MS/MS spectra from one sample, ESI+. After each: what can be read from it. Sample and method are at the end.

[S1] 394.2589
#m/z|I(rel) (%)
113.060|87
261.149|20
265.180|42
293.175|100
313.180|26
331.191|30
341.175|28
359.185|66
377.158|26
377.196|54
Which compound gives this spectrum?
Ion C22H36NO5+, likely [M+NH4]+ of C22H32O5; structure open. RT 462 s.
Peaks:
331.191 C20H27O4+ (C2H9NO lost)
313.180 C20H25O3+ (C2H11NO2 lost)
293.175 C17H25O4+ (C5H11NO lost)
265.180 C16H25O3+ (C6H11NO2 lost)
261.149 C16H21O3+ (C6H15NO2 lost)
113.060 C6H9O2+

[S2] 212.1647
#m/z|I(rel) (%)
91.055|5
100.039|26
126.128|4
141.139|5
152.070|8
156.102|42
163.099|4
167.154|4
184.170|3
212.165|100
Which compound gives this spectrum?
Ion C12H22NO2+, likely [M+H]+ of C12H21NO2; structure open. RT 463 s.
Peaks:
212.165 precursor
184.170 C11H22NO+ (CO lost)
156.102 C8H14NO2+ (C4H8 lost)
126.128 C8H16N+ (C4H6O2 lost)
100.039 C4H6NO2+ (C8H16 lost)
91.055 C7H7+ (C5H15NO2 lost)

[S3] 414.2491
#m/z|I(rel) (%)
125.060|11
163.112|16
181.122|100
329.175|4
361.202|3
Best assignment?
Ion C21H36NO7+, likely [M+NH4]+ of C21H32O7; structure open. RT 464 s.
Peaks:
181.122 C11H17O2+
163.112 C11H15O+
125.060 C7H9O2+

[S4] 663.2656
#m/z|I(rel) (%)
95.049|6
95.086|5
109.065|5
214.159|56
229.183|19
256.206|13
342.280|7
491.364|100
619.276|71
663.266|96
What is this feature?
Mass differences fit CO2 to 619.276. Low-mass fragments fit 95.086 C7H11+, 95.049 C6H7O+. RT 464 s.

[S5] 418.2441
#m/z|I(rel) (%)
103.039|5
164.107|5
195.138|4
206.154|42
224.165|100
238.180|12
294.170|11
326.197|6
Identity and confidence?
Best ion formula, uncertain: C20H36NO8+. RT 464 s.
Peaks:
326.197 C17H28NO5+ (C3H8O3 lost)
238.180 C14H24NO2+ (C6H12O6 lost)
224.165 C13H22NO2+ (C7H14O6 lost)
206.154 C13H20NO+
195.138 C12H19O2+
164.107 C10H14NO+
103.039 C4H7O3+

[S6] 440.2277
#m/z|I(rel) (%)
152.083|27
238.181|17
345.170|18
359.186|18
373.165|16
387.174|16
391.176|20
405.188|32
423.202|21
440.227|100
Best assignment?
The ion is C22H34NO8+. RT 465 s.
Peaks:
440.227 precursor
423.202 C22H31O8+ (NH3 lost)
391.176 C21H27O7+ (CH7NO lost)
373.165 C21H25O6+ (CH9NO2 lost)
359.186 C21H27O5+ (CH7NO3 lost)
345.170 C20H25O5+ (C2H9NO3 lost)
238.181 C14H24NO2+
152.083 C9H12O2+•

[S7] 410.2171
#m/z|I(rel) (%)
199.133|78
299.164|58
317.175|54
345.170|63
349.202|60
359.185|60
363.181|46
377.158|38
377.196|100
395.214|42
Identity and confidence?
Best ion formula, uncertain: C21H32NO7+. RT 465 s.
Peaks:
363.181 C20H27O6+ (CH5NO lost)
349.202 C20H29O5+ (CH3NO2 lost)
345.170 C20H25O5+ (CH7NO2 lost)
317.175 C19H25O4+ (C2H7NO3 lost)
299.164 C19H23O3+ (C2H9NO4 lost)
199.133 C11H19O3+

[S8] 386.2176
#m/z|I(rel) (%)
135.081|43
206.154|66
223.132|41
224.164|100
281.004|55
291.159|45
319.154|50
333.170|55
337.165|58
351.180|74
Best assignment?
Ion C19H32NO7+, likely [M+H]+ of C19H31NO7; structure open. RT 465 s.
Peaks:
351.180 C19H27O6+ (H2O + NH3 lost)
337.165 C18H25O6+ (CH7NO lost)
333.170 C19H25O5+ (2 H2O + NH3 lost)
319.154 C18H23O5+ (CH9NO2 lost)
291.159 C17H23O4+ (C2H9NO3 lost)
224.164 C13H22NO2+ (C6H10O5 lost)
223.132 C13H19O3+ (C6H13NO4 lost)
206.154 C13H20NO+ (C6H12O6 lost)
135.081 C9H11O+

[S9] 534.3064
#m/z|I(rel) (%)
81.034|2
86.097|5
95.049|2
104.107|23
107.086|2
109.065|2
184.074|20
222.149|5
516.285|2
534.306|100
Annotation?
Ranked ion formulas (unconfirmed): C29H44NO8+ 0.84. Assuming C29H44NO8+: main product ions: 222.149 C13H20NO2+, 109.065 C7H9O+, 107.086 C8H11+, 95.049 C6H7O+, 81.034 C5H5O+. RT 468 s.

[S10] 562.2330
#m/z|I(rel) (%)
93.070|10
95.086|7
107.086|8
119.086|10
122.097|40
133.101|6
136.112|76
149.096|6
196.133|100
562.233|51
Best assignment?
Ranked ion formulas (unconfirmed): C21H40NO16+ 0.29. Low-mass fragments fit 149.096 C10H13O+, 136.112 C9H14N+, 133.101 C10H13+, 122.097 C8H12N+, 119.086 C9H11+, 107.086 C8H11+, 95.086 C7H11+, 93.070 C7H9+. RT 468 s.

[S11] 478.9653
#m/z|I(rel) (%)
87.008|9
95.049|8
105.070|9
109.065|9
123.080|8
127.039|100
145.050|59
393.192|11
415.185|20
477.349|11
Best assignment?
Low-mass fragments fit 145.050 C6H9O4+, 127.039 C6H7O3+, 123.080 C8H11O+, 109.065 C7H9O+, 105.070 C8H9+, 95.049 C6H7O+, 87.008 C3H3O3+. RT 471 s.

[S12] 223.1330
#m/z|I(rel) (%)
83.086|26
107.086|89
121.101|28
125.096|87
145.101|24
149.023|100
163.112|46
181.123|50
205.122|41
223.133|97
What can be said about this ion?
The ion is C13H19O3+. RT 473 s.
Peaks:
223.133 precursor
205.122 C13H17O2+ (H2O lost)
181.123 C11H17O2+ (C2H2O lost)
163.112 C11H15O+ (C2H4O2 lost)
145.101 C11H13+ (C2H6O3 lost)
125.096 C8H13O+ (C5H6O2 lost)
121.101 C9H13+ (C4H6O3 lost)
107.086 C8H11+ (C5H8O3 lost)
83.086 C6H11+ (C7H8O3 lost)

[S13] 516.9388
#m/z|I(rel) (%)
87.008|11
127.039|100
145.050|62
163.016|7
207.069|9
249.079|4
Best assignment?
Low-mass fragments fit 145.050 C6H9O4+, 127.039 C6H7O3+, 87.008 C3H3O3+. RT 478 s.

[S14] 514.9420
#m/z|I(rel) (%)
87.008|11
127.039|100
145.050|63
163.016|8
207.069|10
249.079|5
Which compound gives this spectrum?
Low-mass fragments fit 145.050 C6H9O4+, 127.039 C6H7O3+, 87.008 C3H3O3+. RT 478 s.

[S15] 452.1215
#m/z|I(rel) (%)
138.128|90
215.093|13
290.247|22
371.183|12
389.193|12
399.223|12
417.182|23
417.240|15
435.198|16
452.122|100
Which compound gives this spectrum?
Low-mass fragments fit 138.128 C9H16N+. RT 478 s.

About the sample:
Source given for the study: Ocean Environmental Samples
Mass spectrometer: Q Exactive
Method: Q Exactive LC-MS
Title: 220420 PlumesBlooms EnvMetabOrbi
Repository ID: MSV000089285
